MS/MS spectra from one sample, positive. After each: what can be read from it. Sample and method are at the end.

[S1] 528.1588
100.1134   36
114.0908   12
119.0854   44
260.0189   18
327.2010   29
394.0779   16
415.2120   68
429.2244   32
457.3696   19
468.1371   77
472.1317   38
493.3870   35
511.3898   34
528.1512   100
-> Mass differences fit C2H4O2 to 468.1371. Small ions: 119.0854 C9H11+, 100.1134 C6H14N+. No confident formula. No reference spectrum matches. Elutes at 0.9 min.

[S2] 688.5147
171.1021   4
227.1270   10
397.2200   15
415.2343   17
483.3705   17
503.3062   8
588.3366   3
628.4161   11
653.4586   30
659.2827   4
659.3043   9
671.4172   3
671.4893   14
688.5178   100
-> Mass differences fit NH3 to 671.4893. No confident formula. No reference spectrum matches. Elutes at 2.5 min.

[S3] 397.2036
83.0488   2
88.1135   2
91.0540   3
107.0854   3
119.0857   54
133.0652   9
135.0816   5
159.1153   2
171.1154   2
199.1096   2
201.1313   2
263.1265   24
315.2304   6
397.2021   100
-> The ion is C24H29O5+. (p = 0.94). Elutes at 2.6 min.
Candidates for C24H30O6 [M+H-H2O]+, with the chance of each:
0.21 Dimethyldibenzylidene sorbitol, Cc1ccc(C2OC3COC(c4ccc(C)c(C)c4)OC3C(C(O)CO)O2)cc1C
0.04 Cc1ccc(C)c(C2OC3COC(c4cc(C)ccc4C)OC3C(C(O)CO)O2)c1
0.75 none of these
Annotated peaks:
397.2021 C24H29O5+ (precursor)
263.1265 C15H19O4+
135.0816 C9H11O+
133.0652 C9H9O+
119.0857 C9H11+
107.0854 C8H11+
91.0540 C7H7+

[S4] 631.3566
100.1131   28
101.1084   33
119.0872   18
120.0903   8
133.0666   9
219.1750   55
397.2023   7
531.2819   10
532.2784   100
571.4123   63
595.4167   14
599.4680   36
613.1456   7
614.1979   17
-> Small ions: 101.1084 C5H13N2+, 100.1131 C6H14N+. No confident formula. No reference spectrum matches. Elutes at 3.5 min.

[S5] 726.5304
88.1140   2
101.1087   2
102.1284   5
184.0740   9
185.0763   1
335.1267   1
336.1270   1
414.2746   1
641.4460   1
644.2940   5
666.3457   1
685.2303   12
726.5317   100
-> Small ions: 102.1284 C6H16N+, 101.1087 C5H13N2+. No confident formula. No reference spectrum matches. Elutes at 4.9 min.

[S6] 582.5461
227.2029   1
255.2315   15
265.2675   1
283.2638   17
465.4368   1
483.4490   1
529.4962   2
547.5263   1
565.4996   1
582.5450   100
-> Ion formula probably C36H72NO4+. A better scan would help confirm this. (p = 0.75). Elutes at 5.4 min.
Annotated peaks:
582.5450 C36H72NO4+ (precursor)
529.4962 C36H65O2+ (2 H2O + NH3 lost)
283.2638 C18H35O2+
255.2315 C16H31O2+

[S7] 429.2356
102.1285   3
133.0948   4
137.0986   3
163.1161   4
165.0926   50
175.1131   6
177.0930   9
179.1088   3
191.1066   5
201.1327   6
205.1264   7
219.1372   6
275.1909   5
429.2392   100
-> Small ions: 165.0926 C10H13O2+, 102.1285 C6H16N+. No confident formula. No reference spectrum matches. Elutes at 7.3 min.

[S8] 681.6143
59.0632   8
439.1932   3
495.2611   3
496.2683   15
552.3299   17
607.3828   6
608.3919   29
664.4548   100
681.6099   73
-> Ion formula probably C41H81N2O5+. This ion alone may not settle the call. Much of the strong signal is not assigned to this ion. Elutes at 8.1 min.

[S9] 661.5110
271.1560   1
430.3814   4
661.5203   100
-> Ion formula probably C39H74KO5+. This ion alone may not settle the call. Elutes at 8.5 min.

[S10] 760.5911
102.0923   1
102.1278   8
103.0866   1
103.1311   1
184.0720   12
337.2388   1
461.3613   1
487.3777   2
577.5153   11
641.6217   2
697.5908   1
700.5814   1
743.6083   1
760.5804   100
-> Small ions: 103.0866 C4H11N2O+, 102.1278 C6H16N+, 102.0923 C5H12NO+. No confident formula. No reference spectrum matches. Elutes at 9.3 min.

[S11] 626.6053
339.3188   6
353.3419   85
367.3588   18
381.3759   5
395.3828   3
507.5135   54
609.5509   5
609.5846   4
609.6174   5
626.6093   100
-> Ranked ion formulas (unconfirmed): C39H80NO4+ (62% of fragment height). The first would be C39H76O4 as [M+NH4]+. Under C39H80NO4+: fragment formulas: 609.5846 C39H77O4+, 507.5135 C34H67O2+, 381.3759 C25H49O2+, 367.3588 C24H47O2+, 353.3419 C23H45O2+. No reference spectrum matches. Elutes at 9.6 min.

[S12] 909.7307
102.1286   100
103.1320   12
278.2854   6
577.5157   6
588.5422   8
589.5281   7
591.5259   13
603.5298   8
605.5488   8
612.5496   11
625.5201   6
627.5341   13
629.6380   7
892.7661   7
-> The ion is C56H102KO6+. This ion alone may not settle the call. Elutes at 10.5 min.

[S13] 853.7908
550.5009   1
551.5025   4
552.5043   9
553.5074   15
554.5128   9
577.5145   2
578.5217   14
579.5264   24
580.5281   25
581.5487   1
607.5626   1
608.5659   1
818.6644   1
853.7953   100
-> No confident formula. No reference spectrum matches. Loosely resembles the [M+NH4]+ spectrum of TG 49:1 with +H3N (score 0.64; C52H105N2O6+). Elutes at 10.6 min.

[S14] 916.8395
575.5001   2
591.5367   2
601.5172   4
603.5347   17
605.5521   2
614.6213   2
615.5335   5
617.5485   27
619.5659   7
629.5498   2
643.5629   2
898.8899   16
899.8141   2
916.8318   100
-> Ion formula probably C58H110NO6+. Elutes at 10.8 min.
Annotated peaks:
916.8318 C58H110NO6+ (precursor)
899.8141 C58H107O6+ (NH3 lost)
643.5629 C42H75O4+
629.5498 C41H73O4+
619.5659 C40H75O4+
617.5485 C40H73O4+
615.5335 C40H71O4+
614.6213 C42H80NO+
605.5521 C39H73O4+
603.5347 C39H71O4+
601.5172 C39H69O4+
591.5367 C38H71O4+

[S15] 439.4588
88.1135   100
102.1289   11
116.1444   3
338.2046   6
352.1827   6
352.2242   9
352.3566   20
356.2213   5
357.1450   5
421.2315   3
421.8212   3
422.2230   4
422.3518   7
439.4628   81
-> Small ions: 102.1289 C6H16N+, 88.1135 C5H14N+. No confident formula. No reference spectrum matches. Elutes at 11.7 min.

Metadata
Species: Homo sapiens
This injection: material: plasma; treatment: rest; method: reversed-phase LC-MS, positive mode, QTOF; clinical group: scleroderma, low risk of PAH
Title: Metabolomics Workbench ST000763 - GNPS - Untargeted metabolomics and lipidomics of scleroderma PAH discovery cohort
